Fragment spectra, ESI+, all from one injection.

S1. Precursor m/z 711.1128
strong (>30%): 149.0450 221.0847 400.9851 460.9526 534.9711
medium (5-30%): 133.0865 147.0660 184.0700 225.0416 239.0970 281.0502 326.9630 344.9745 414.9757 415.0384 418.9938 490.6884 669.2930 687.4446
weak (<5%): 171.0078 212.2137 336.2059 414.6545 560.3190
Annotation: Likely siloxane background ion. It comes off at 14.8 min.

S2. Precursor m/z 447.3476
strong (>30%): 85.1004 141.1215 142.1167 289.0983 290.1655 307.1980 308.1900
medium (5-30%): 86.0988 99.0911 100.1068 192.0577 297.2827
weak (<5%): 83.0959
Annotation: Best ion formula, uncertain: C28H47O4+. This scan alone may not settle the call. Much of the strong signal is not assigned to this ion. It comes off at 15.0 min.

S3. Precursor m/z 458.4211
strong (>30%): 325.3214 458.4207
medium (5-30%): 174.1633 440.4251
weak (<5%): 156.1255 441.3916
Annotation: Best ion formula, uncertain: C27H56NO4+. This scan alone may not settle the call. It comes off at 14.9 min.

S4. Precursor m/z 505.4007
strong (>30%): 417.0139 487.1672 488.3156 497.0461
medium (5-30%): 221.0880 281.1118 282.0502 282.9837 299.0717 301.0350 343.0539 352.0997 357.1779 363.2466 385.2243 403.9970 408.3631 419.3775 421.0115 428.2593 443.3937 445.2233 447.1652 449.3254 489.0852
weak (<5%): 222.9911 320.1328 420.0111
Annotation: Best ion formula, uncertain: C30H53N2O4+. This scan alone may not settle the call. Much of the strong signal is not assigned to this ion. It comes off at 15.0 min.

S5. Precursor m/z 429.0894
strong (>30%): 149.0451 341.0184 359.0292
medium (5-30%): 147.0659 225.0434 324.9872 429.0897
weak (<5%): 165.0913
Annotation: Likely siloxane background ion. It comes off at 15.1 min.

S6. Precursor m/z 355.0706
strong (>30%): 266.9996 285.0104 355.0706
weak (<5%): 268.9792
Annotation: Likely siloxane background ion. It comes off at 15.1 min.

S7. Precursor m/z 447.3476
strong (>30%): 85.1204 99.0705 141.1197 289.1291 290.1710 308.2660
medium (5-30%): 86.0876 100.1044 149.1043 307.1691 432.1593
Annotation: Best ion formula, uncertain: C28H47O4+. This scan alone may not settle the call. Much of the strong signal is not assigned to this ion. It comes off at 15.1 min.

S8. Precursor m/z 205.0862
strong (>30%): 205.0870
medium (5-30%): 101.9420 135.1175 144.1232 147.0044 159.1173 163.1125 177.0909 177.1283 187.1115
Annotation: Best ion formula, uncertain: C12H13O3+. This scan alone may not settle the call. It comes off at 14.8 min.

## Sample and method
Organism: Homo sapiens
Acquired on: LTQ Velos ETD
Run details: clinical group: reference population (no known metabolic disease); method: lipidomics LC-MS/MS positive mode; material: cerebrospinal fluid
Project: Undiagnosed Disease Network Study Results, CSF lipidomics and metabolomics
